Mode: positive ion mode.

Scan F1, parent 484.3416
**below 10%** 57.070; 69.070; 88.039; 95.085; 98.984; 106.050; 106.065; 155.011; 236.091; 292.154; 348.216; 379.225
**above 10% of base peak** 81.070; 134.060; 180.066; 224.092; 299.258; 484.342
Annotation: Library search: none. Candidate ion formulas, none certain: C30H46NO4+ (90% of fragment height). Under C30H46NO4+: fragment formulas: 348.216 C20H30NO4+, 299.258 C18H35O3+, 292.154 C16H22NO4+, 236.091 C12H14NO4+, 224.092 C11H14NO4+, 180.066 C9H10NO3+, 134.060 C8H8NO+, 106.065 C7H8N+, 106.050 C3H8NO3+, 95.085 C7H11+, 88.039 C3H6NO2+, 81.070 C6H9+, 69.070 C5H9+, 57.070 C4H9+. Retention time: 461 s.

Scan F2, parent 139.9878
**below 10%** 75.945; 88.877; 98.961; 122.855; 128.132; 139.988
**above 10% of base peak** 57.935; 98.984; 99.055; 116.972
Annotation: Reads as inorganic or metal-containing ion. Retention time: 463 s.

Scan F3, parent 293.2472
**below 10%** 83.085 [C6H11+]; 119.086 [C9H11+ (C10H22O2 lost)]; 161.133 [C12H17+ (C7H16O2 lost)]
**above 10% of base peak** 55.054 [C4H7+]; 67.054 [C5H7+]; 69.070 [C5H9+]; 79.054 [C6H7+]; 81.070 [C6H9+]; 93.070 [C7H9+]; 95.085 [C7H11+ (C12H22O2 lost)]; 107.085 [C8H11+ (C11H22O2 lost)]; 109.101 [C8H13+ (C11H20O2 lost)]; 121.101 [C9H13+ (C10H20O2 lost)]; 123.117 [C9H15+ (C10H18O2 lost)]; 137.132 [C10H17+ (C9H16O2 lost)]; 243.210 [C18H27+ (CH6O2 lost)]; 261.221 [C18H29O+ (CH4O lost)]; 293.247 [precursor]
Annotation: Tentatively the lipid FA 18:3 methyl ester (C19H32O2, [M+H]+). Retention time: 463 s.

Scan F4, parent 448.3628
**above 10% of base peak** 55.054 [C4H7+]; 57.034 [C3H5O+]; 67.054 [C5H7+]; 69.070 [C5H9+]; 75.044 [C3H7O2+]; 79.054 [C6H7+]; 81.070 [C6H9+]; 83.086 [C6H11+]; 93.070 [C7H9+]; 95.085 [C7H11+]; 97.101 [C7H13+]; 107.085 [C8H11+]; 109.101 [C8H13+]; 121.101 [C9H13+]; 135.117 [C10H15+]; 162.022; 247.242; 339.289 [C21H39O3+ (C3H11NO3 lost)]
Annotation: [M+NH4]+ of C24H46O6; a weak lead is Diglyceryl monooleate, CCCCCCCCC=CCCCCCCCC(=O)OCC(O)COCC(O)CO or something close to it. Likely class: Glycerolipids. Retention time: 466 s.
Chance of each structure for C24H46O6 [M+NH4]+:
Diglyceryl monooleate, CCCCCCCCC=CCCCCCCCC(=O)OCC(O)COCC(O)CO 28%
[2-(2,3-dihydroxypropoxy)-3-hydroxypropyl] octadec-9-enoate, CCCCCCCCC=CCCCCCCCC(=O)OCC(CO)OCC(O)CO 9%
CCCCCCCCC=CCCCCCCCC(=O)OC(CO)COCC(O)CO 6%
not listed 57%

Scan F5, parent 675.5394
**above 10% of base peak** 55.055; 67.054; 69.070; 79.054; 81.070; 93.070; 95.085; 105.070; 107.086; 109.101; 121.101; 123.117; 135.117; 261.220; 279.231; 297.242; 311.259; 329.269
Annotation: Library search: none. Candidate ion formulas, none certain: C38H75O9+ (100% of fragment height). The first would be C38H74O9 as [M+H]+. Under C38H75O9+: main product ions: 329.269 C19H37O4+, 311.259 C19H35O3+, 297.242 C18H33O3+, 279.231 C18H31O2+, 261.220 C18H29O+, 135.117 C10H15+, 123.117 C9H15+, 121.101 C9H13+, 109.101 C8H13+, 107.086 C8H11+, 105.070 C8H9+, 95.085 C7H11+, 93.070 C7H9+, 81.070 C6H9+, 79.054 C6H7+, 69.070 C5H9+, 67.054 C5H7+, 55.055 C4H7+. Retention time: 468 s.

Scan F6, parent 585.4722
**above 10% of base peak** 55.054 [C4H7+]; 67.054 [C5H7+]; 69.070 [C5H9+]; 79.054 [C6H7+]; 81.070 [C6H9+]; 83.085 [C6H11+]; 93.070 [C7H9+]; 95.085 [C7H11+]; 97.101 [C7H13+]; 107.086 [C8H11+]; 109.101 [C8H13+]; 121.101 [C9H13+]; 123.117 [C9H15+]; 135.117 [C10H15+]; 261.221 [C18H29O+]; 279.232 [C18H31O2+]; 297.242 [C18H33O3+]; 567.461 [C34H63O6+ (H2O lost)]
Annotation: Ion formula probably C34H65O7+. Retention time: 468 s.

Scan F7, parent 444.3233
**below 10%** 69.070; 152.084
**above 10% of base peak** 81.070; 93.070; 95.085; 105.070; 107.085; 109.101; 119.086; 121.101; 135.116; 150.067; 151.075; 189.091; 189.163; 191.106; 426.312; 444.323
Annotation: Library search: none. Candidate ion formulas, none certain: C24H47NO4P+ (92% of fragment height); C26H42N3O3+ (92% of fragment height). The first would be C24H46NO4P as [M+H]+. Under C24H47NO4P+: assigned ions: 426.312 C24H45NO3P+, 189.163 C14H21+, 135.116 C10H15+, 121.101 C9H13+, 119.086 C9H11+, 109.101 C8H13+, 107.085 C8H11+, 105.070 C8H9+, 95.085 C7H11+, 93.070 C7H9+, 81.070 C6H9+, 69.070 C5H9+. Losses from the precursor: H2O to 426.312. Retention time: 469 s.

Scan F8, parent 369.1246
**below 10%** 105.044; 168.057; 215.025; 228.094; 251.047 [C12H12O4P+ (C9H10 lost)]
**above 10% of base peak** 95.049 [C6H7O+]; 152.062 [C12H8+•]; 153.070 [C12H9+]; 233.036 [C12H10O3P+ (C9H12O lost)]; 327.078 [C18H16O4P+ (C3H6 lost)]; 369.125 [precursor]
Annotation: [M+H]+ of C21H21O4P; a weak lead is diphenyl (4-propan-2-ylphenyl) phosphate, CC(C)c1ccc(OP(=O)(Oc2ccccc2)Oc2ccccc2)cc1 or something close to it. Likely class: Organic phosphoric acids and derivatives. Retention time: 470 s.
Chance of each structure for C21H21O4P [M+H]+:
2-Isopropylphenyl diphenyl phosphate, CC(C)c1ccccc1OP(=O)(Oc1ccccc1)Oc1ccccc1 30%
diphenyl (4-propan-2-ylphenyl) phosphate, CC(C)c1ccc(OP(=O)(Oc2ccccc2)Oc2ccccc2)cc1 19%
diphenyl (3-propan-2-ylphenyl) phosphate, CC(C)c1cccc(OP(=O)(Oc2ccccc2)Oc2ccccc2)c1 3%
not listed 48%

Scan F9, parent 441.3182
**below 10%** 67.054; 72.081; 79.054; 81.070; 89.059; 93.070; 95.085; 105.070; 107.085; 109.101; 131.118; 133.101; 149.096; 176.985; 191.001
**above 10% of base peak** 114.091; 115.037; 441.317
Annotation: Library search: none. Candidate ion formulas, none certain: C21H41N6O4+ (88% of fragment height). Low-mass fragments fit 149.096 C10H13O+, 133.101 C10H13+, 131.118 C6H15N2O+, 114.091 C6H12NO+, 109.101 C8H13+, 107.085 C8H11+, 105.070 C8H9+, 95.085 C7H11+, 93.070 C7H9+, 89.059 C4H9O2+, 81.070 C6H9+, 79.054 C6H7+, 72.081 C4H10N+, 67.054 C5H7+. Often a marker: 89.059 (polyethylene glycol unit); isomers are possible. Retention time: 472 s.

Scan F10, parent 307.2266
**above 10% of base peak** 55.054 [C4H7+]; 67.054 [C5H7+]; 69.070 [C5H9+]; 79.054 [C6H7+]; 81.070 [C6H9+]; 93.070 [C7H9+]; 95.049 [C6H7O+]; 97.101 [C7H13+]; 105.070 [C8H9+]; 107.049 [C7H7O+]; 107.086 [C8H11+]; 119.086 [C9H11+ (C10H20O3 lost)]; 121.101 [C9H13+ (C10H18O3 lost)]; 125.096 [C8H13O+ (C11H18O2 lost)]; 133.101 [C10H13+ (C9H18O3 lost)]; 149.096 [C10H13O+ (C9H18O2 lost)]; 203.127; 275.200 [C18H27O2+ (CH4O lost)]
Annotation: Tentatively the lipid FA 18:4;O methyl ester (C19H30O3, [M+H]+). Retention time: 477 s.

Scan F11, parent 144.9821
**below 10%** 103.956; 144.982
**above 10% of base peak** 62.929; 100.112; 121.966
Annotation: Reads as inorganic or metal-containing ion. This scan alone may not settle the call. Retention time: 479 s.

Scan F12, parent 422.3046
**below 10%** 55.055 [C4H7+]; 79.054 [C6H7+]; 105.070 [C8H9+]; 107.086 [C8H11+]; 119.085 [C9H11+]; 121.102 [C9H13+]; 131.086 [C10H11+]; 133.101 [C10H13+]; 145.101 [C11H13+]; 147.117 [C11H15+]; 422.303 [precursor]
**above 10% of base peak** 67.054 [C5H7+]; 81.070 [C6H9+]; 91.064; 93.070 [C7H9+]; 95.085 [C7H11+]; 121.065 [C8H9O+]; 138.091 [C8H12NO+]
Annotation: Likely formula C28H39NO2 ([M+H]+, ion C28H40NO2+). Retention time: 479 s.

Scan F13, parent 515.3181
**below 10%** 80.869; 138.958; 168.102; 261.211; 320.312
**above 10% of base peak** 57.070 [C4H9+]; 71.085 [C5H11+]; 89.060 [C4H9O2+]; 515.320 [precursor]
Annotation: Likely formula C25H48O9 ([M+Na]+, ion C25H48NaO9+). This ion alone may not settle the call. Retention time: 482 s.

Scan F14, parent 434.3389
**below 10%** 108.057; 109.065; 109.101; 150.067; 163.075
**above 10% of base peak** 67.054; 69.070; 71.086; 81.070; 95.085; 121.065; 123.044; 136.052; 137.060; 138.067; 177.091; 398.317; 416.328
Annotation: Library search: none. Candidate ion formulas, none certain: C25H44N3O3+ (100% of fragment height). The first would be C25H43N3O3 as [M+H]+. Under C25H44N3O3+: fragments: 416.328 C25H42N3O2+, 398.317 C25H40N3O+, 177.091 C11H13O2+, 163.075 C10H11O2+, 137.060 C8H9O2+, 123.044 C7H7O2+, 121.065 C8H9O+, 109.101 C8H13+, 109.065 C7H9O+, 95.085 C7H11+, 81.070 C6H9+, 71.086 C5H11+, 69.070 C5H9+, 67.054 C5H7+. Losses from the precursor: H2O to 416.328, 2 H2O to 398.317. Retention time: 483 s.

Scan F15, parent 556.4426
**below 10%** 57.070 [C4H9+]; 69.070 [C5H9+]; 72.966; 81.070 [C6H9+]; 87.044 [C4H7O2+]; 149.096 [C10H13O+]; 151.967; 198.172; 239.149 [C10H23O6+]; 339.291
**above 10% of base peak** 89.060 [C4H9O2+]; 133.086 [C6H13O3+]; 177.112 [C8H17O4+]; 371.227 [C16H35O9+ (C12H27N lost)]
Annotation: Likely Octaethylene glycol monododecyl ether, CCCCCCCCCCCCOCCOCCOCCOCCOCCOCCOCCOCCO or a close isomer (C28H58O9, [M+NH4]+). Likely class: Organooxygen compounds. Retention time: 486 s.
Chance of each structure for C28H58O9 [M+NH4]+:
Octaethylene glycol monododecyl ether, CCCCCCCCCCCCOCCOCCOCCOCCOCCOCCOCCOCCO 73%
not listed 27%

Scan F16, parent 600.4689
**below 10%** 55.054 [C4H7+]; 81.070 [C6H9+]; 95.086 [C7H11+]; 221.137 [C10H21O5+]
**above 10% of base peak** 89.060 [C4H9O2+]; 133.086 [C6H13O3+]; 177.112 [C8H17O4+]; 415.254 [C18H39O10+ (C12H27N lost)]
Annotation: Likely Polidocanol, CCCCCCCCCCCCOCCOCCOCCOCCOCCOCCOCCOCCOCCO or a close isomer (C30H62O10, [M+NH4]+). Likely class: Organooxygen compounds. Retention time: 486 s.
Chance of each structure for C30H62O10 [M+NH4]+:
Polidocanol, CCCCCCCCCCCCOCCOCCOCCOCCOCCOCCOCCOCCOCCO 84%
not listed 16%

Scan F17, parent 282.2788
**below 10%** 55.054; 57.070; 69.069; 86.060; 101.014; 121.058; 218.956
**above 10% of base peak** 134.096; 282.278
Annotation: Ion formula C18H36NO+; adduct and structure open. May be an in-source fragment. Retention time: 489 s.

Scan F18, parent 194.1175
**below 10%** 59.050; 66.994; 123.989; 145.962
**above 10% of base peak** 58.065 [C3H8N+ (C8H8O2 lost)]; 107.049 [C7H7O+ (C4H9NO lost)]; 135.044 [C8H7O2+ (C3H9N lost)]; 149.059 [C9H9O2+ (C2H7N lost)]; 194.117 [precursor]
Annotation: Tentatively (4-carboxyphenyl)methyl-trimethylazanium, C[N+](C)(C)Cc1ccc(C(=O)O)cc1 (C11H16NO2, [M]+). Retention time: 491 s.
Chance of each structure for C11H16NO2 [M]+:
(4-carboxyphenyl)methyl-trimethylazanium, C[N+](C)(C)Cc1ccc(C(=O)O)cc1 56%
(3-carboxyphenyl)methyl-trimethylazanium, C[N+](C)(C)Cc1cccc(C(=O)O)c1 6%
not listed 38%

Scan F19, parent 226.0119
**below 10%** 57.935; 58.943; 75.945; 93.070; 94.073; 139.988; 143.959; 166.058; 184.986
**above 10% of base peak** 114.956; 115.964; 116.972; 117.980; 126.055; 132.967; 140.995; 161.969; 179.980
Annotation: Reads as inorganic or metal-containing ion. Retention time: 491 s.

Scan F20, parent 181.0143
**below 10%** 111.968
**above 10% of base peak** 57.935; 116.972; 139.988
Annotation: Reads as inorganic or metal-containing ion. Retention time: 492 s.

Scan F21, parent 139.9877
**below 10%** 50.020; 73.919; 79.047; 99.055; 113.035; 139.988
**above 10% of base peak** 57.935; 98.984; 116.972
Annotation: Reads as inorganic or metal-containing ion. Retention time: 493 s.

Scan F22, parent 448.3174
**below 10%** 57.070 [C4H9+]; 71.085 [C5H11+]; 79.054 [C6H7+]; 81.070 [C6H9+]; 85.101 [C6H13+]; 103.054 [C8H7+]; 107.086 [C8H11+]; 119.085 [C9H11+]; 121.101 [C9H13+]; 131.086 [C10H11+]; 133.086; 448.321 [precursor]
**above 10% of base peak** 67.054 [C5H7+]; 89.060; 93.070 [C7H9+]; 105.070 [C8H9+]; 121.065 [C8H9O+]; 138.092 [C8H12NO+]
Annotation: Likely formula C28H43NO2 ([M+Na]+, ion C28H43NNaO2+). Retention time: 494 s.

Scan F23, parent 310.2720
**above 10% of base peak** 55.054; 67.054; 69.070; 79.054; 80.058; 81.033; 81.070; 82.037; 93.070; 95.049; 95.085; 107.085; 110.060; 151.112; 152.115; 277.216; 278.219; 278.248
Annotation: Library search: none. No formula scored well. Low-mass fragments fit 151.112 C10H15O+, 110.060 C6H8NO+, 107.085 C8H11+, 95.085 C7H11+, 95.049 C6H7O+, 93.070 C7H9+, 81.070 C6H9+, 81.033 C5H5O+, 79.054 C6H7+, 69.070 C5H9+, 67.054 C5H7+, 55.054 C4H7+. Retention time: 495 s.

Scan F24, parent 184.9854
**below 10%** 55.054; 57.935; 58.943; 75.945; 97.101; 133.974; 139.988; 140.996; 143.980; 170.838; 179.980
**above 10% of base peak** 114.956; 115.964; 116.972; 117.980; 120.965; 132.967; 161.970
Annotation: Reads as inorganic or metal-containing ion. Retention time: 497 s.

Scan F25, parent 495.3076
**below 10%** 55.054; 57.034 [C3H5O+]; 67.054 [C5H7+]; 69.070 [C5H9+]; 83.086 [C6H11+]; 97.101 [C7H13+]; 109.101 [C8H13+]; 247.058
**above 10% of base peak** 81.070 [C6H9+]; 95.086 [C7H11+]; 98.984 [H4O4P+]; 155.010 [C3H8O5P+]; 173.021 [C3H10O6P+]; 229.047 [C6H14O7P+]
Annotation: Likely formula C24H47O8P ([M+H]+, ion C24H48O8P+). Likely class: Glycerophospholipids. Retention time: 497 s.

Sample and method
Organism: Mus musculus
MS platform: Q Exactive
Sample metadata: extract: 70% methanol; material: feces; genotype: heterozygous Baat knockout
Data set: BAAT knockout mouse metabolome
Repository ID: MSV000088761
